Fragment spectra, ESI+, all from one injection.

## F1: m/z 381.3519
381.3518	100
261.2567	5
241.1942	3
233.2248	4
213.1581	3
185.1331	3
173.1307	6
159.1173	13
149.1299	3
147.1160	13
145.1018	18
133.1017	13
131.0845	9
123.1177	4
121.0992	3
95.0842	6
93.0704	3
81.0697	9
Ion formula probably C28H45+. Eluted at 480 s.
Assigned peaks: m/z 81.0697 C6H9+; m/z 93.0704 C7H9+; m/z 131.0845 C10H11+; m/z 133.1017 C10H13+; m/z 145.1018 C11H13+; m/z 147.1160 C11H15+; m/z 159.1173 C12H15+; m/z 185.1331 C14H17+; m/z 233.2248 C17H29+; m/z 241.1942 C18H25+; m/z 261.2567 C19H33+; m/z 381.3518 C28H45+ precursor

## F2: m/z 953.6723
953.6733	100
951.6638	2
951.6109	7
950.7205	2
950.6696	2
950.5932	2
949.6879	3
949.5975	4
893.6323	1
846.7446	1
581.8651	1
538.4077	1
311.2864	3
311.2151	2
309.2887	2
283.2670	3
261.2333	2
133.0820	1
Ion formula probably C48H98NaO16+. This ion alone may not settle the call. Eluted at 489 s.

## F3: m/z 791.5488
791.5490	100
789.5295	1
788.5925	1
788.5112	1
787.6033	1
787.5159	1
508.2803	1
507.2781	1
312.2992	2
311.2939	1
Ion formula C40H80NaO13+; adduct and structure open. This ion alone may not settle the call. Eluted at 471 s.

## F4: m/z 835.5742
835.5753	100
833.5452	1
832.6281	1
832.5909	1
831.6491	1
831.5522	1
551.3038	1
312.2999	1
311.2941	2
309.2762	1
Ion formula probably C42H84NaO14+. This ion alone may not settle the call. Eluted at 473 s.

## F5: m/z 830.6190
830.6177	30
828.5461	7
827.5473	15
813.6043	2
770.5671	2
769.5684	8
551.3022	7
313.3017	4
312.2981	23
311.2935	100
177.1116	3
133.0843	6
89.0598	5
Tentatively CCCCCCCCCCCCCCCCCC(=O)OCCOCCOCCOCCOCCOCCOCCOCCOCCOCCOCCOCCO or a related isomer (C42H84O14, [M+NH4]+). Class: Fatty Acyls. Eluted at 472 s.
Assigned peaks: m/z 89.0598 C4H9O2+; m/z 311.2935 C20H39O2+; m/z 769.5684 C40H81O13+ (loss of C2H7NO); m/z 830.6177 C42H88NO14+ precursor
Ranked candidates for C42H84O14 [M+NH4]+: CCCCCCCCCCCCCCCCCC(=O)OCCOCCOCCOCCOCCOCCOCCOCCOCCOCCOCCOCCO: 53%; CCCCCCCCC(CCCCCCCC)C(=O)OCCOCCOCCOCCOCCOCCOCCOCCOCCOCCOCCOCCO: 5%; other: 42%

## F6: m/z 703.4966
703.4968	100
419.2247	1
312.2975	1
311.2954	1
Tentatively CCCCCCCCCCCCCCCCCC(=O)OCCOCCOCCOCCOCCOCCOCCOCCOCCO or a related isomer (C36H72O11, [M+Na]+). Eluted at 474 s.
Assigned peaks: m/z 311.2954 C20H39O2+; m/z 419.2247 C18H36NaO9+; m/z 703.4968 C36H72NaO11+ precursor
Ranked candidates for C36H72O11 [M+Na]+: CCCCCCCCCCCCCCCCCC(=O)OCCOCCOCCOCCOCCOCCOCCOCCOCCO: 51%; other: 49%

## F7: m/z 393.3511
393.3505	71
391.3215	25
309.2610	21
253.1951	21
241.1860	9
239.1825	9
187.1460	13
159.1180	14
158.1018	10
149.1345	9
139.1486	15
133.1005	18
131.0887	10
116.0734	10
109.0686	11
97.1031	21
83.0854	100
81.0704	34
Ion formula probably C29H45+. Eluted at 486 s.
Assigned peaks: m/z 81.0704 C6H9+; m/z 83.0854 C6H11+; m/z 133.1005 C10H13+; m/z 139.1486 C10H19+; m/z 253.1951 C19H25+; m/z 393.3505 C29H45+ precursor

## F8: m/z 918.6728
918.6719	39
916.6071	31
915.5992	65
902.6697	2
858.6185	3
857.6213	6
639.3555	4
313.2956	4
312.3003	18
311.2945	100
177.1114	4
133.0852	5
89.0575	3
Ion formula probably C46H96NO16+. Eluted at 469 s.

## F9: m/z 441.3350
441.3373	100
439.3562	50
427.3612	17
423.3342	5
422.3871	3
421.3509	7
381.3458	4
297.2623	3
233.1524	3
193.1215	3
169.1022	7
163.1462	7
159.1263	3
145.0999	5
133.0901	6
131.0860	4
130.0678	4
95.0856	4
Small ions: 131.0860 C10H11+, 95.0856 C7H11+. Eluted at 487 s.

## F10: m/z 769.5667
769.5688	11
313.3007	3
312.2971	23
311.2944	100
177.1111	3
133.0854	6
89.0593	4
Tentatively CCCCCCCCCCCCCCCCCC(=O)OCCOCCOCCOCCOCCOCCOCCOCCOCCOCCOCCO or a related isomer (C40H80O13, [M+H]+). Eluted at 472 s.
Assigned peaks: m/z 89.0593 C4H9O2+; m/z 133.0854 C6H13O3+; m/z 311.2944 C20H39O2+; m/z 769.5688 C40H81O13+ precursor
Ranked candidates for C40H80O13 [M+H]+: CCCCCCCCCCCCCCCCCC(=O)OCCOCCOCCOCCOCCOCCOCCOCCOCCOCCOCCO: 66%; other: 34%

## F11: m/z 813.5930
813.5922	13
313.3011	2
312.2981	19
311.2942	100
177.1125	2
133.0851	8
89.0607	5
Tentatively CCCCCCCCCCCCCCCCCC(=O)OCCOCCOCCOCCOCCOCCOCCOCCOCCOCCOCCOCCO or a related isomer (C42H84O14, [M+H]+). Eluted at 472 s.
Assigned peaks: m/z 133.0851 C6H13O3+; m/z 311.2942 C20H39O2+; m/z 813.5922 C42H85O14+ precursor
Ranked candidates for C42H84O14 [M+H]+: CCCCCCCCCCCCCCCCCC(=O)OCCOCCOCCOCCOCCOCCOCCOCCOCCOCCOCCOCCO: 68%; other: 32%

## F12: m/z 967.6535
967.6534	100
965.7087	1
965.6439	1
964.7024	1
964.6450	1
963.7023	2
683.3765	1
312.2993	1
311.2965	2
Ion formula probably C48H96NaO17+. This ion alone may not settle the call. Eluted at 468 s.

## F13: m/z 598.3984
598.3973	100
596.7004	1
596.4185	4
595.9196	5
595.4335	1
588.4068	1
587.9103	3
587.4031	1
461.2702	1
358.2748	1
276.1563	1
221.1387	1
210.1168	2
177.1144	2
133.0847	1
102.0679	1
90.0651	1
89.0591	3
Small ions: 89.0591 C4H9O2+. Often a marker: 89.0591 (polyethylene glycol unit); isomers are possible. Eluted at 482 s.

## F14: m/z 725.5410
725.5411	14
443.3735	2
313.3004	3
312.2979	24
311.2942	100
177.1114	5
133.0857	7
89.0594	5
Tentatively CCCCCCCCCCCCCCCCCC(=O)OCCOCCOCCOCCOCCOCCOCCOCCOCCOCCO or a related isomer (C38H76O12, [M+H]+). Eluted at 474 s.
Assigned peaks: m/z 89.0594 C4H9O2+; m/z 133.0857 C6H13O3+; m/z 177.1114 C8H17O4+; m/z 311.2942 C20H39O2+; m/z 725.5411 C38H77O12+ precursor
Ranked candidates for C38H76O12 [M+H]+: CCCCCCCCCCCCCCCCCC(=O)OCCOCCOCCOCCOCCOCCOCCOCCOCCOCCO: 58%; other: 42%

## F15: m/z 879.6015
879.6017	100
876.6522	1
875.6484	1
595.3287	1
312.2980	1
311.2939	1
Ion formula probably C44H88NaO15+. This ion alone may not settle the call. Eluted at 470 s.

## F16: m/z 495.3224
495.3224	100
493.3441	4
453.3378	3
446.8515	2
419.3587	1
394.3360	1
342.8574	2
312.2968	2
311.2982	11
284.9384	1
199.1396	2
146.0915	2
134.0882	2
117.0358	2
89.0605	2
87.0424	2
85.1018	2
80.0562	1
Small ions: 146.0915 C5H12N3O2+, 85.1018 C6H13+. Eluted at 468 s.

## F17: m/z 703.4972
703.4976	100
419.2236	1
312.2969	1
Ion formula C36H72NaO11+; adduct and structure open. A better scan would help confirm this. Eluted at 476 s.

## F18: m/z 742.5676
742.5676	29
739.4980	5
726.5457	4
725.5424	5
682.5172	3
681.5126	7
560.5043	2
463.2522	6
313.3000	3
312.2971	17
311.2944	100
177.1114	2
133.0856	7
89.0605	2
Tentatively CCCCCCCCCCCCCCCCCC(=O)OCCOCCOCCOCCOCCOCCOCCOCCOCCOCCO or a related isomer (C38H76O12, [M+NH4]+). Eluted at 474 s.
Assigned peaks: m/z 133.0856 C6H13O3+; m/z 311.2944 C20H39O2+; m/z 681.5126 C36H73O11+ (loss of C2H7NO); m/z 725.5424 C38H77O12+ (loss of NH3); m/z 742.5676 C38H80NO12+ precursor
Ranked candidates for C38H76O12 [M+NH4]+: CCCCCCCCCCCCCCCCCC(=O)OCCOCCOCCOCCOCCOCCOCCOCCOCCOCCO: 68%; other: 32%

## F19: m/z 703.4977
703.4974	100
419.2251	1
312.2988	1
C36H72NaO11+; most likely C36H72O11 as [M+Na]+. No structure assigned. A better scan would help confirm this. Eluted at 475 s.
Assigned peaks: m/z 419.2251 C18H36NaO9+; m/z 703.4974 C36H72NaO11+ precursor
Ranked candidates for C36H72O11 [M+Na]+: CCCCCCCCCCCCCCCCCC(=O)OCCOCCOCCOCCOCCOCCOCCOCCOCCO: 43%; other: 57%

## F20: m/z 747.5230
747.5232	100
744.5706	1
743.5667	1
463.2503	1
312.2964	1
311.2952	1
Tentatively CCCCCCCCCCCCCCCCCC(=O)OCCOCCOCCOCCOCCOCCOCCOCCOCCOCCO or a related isomer (C38H76O12, [M+Na]+). Eluted at 474 s.

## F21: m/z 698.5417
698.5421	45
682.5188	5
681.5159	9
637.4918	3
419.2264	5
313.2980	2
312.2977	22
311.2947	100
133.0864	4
[M+NH4]+ of C36H72O11; probably CCCCCCCCCCCCCCCCCC(=O)OCCOCCOCCOCCOCCOCCOCCOCCOCCO or a near isomer. Eluted at 475 s.
Assigned peaks: m/z 311.2947 C20H39O2+; m/z 681.5159 C36H73O11+ (loss of NH3); m/z 698.5421 C36H76NO11+ precursor
Ranked candidates for C36H72O11 [M+NH4]+: CCCCCCCCCCCCCCCCCC(=O)OCCOCCOCCOCCOCCOCCOCCOCCOCCO: 70%; other: 30%

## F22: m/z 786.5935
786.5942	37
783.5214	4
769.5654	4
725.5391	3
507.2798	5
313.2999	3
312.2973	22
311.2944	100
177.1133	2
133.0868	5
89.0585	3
Ion formula probably C40H84NO13+. This ion alone may not settle the call. Eluted at 473 s.
Assigned peaks: m/z 311.2944 C20H39O2+; m/z 769.5654 C40H81O13+ (loss of NH3); m/z 786.5942 C40H84NO13+ precursor

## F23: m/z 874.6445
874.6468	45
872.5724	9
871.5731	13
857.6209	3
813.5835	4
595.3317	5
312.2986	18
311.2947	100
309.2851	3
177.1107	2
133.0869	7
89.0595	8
Ion formula probably C44H92NO15+. Eluted at 470 s.
Assigned peaks: m/z 89.0595 C4H9O2+; m/z 311.2947 C20H39O2+; m/z 874.6468 C44H92NO15+ precursor
Ranked candidates for C44H88O15 [M+NH4]+: CCCCCCCCCCCCCCCCCC(=O)OCCOCCOCCOCCOCCOCCOCCOCCOCCOCCOCCOCCOCCO (in silico): 19%; other: 81%

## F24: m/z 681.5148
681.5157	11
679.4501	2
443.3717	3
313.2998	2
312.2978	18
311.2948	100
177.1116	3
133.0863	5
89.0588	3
Tentatively CCCCCCCCCCCCCCCCCC(=O)OCCOCCOCCOCCOCCOCCOCCOCCOCCO or a related isomer (C36H72O11, [M+H]+). Class: Fatty Acyls. Eluted at 476 s.
Assigned peaks: m/z 133.0863 C6H13O3+; m/z 311.2948 C20H39O2+; m/z 681.5157 C36H73O11+ precursor
Ranked candidates for C36H72O11 [M+H]+: CCCCCCCCCCCCCCCCCC(=O)OCCOCCOCCOCCOCCOCCOCCOCCOCCO: 68%; other: 32%

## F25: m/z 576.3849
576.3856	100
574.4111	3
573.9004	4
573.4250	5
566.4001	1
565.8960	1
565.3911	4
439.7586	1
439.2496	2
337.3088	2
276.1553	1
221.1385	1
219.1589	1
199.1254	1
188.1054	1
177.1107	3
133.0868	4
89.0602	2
Small ions: 89.0602 C4H9O2+. Often a marker: 89.0602 (polyethylene glycol unit); isomers are possible. Eluted at 483 s.
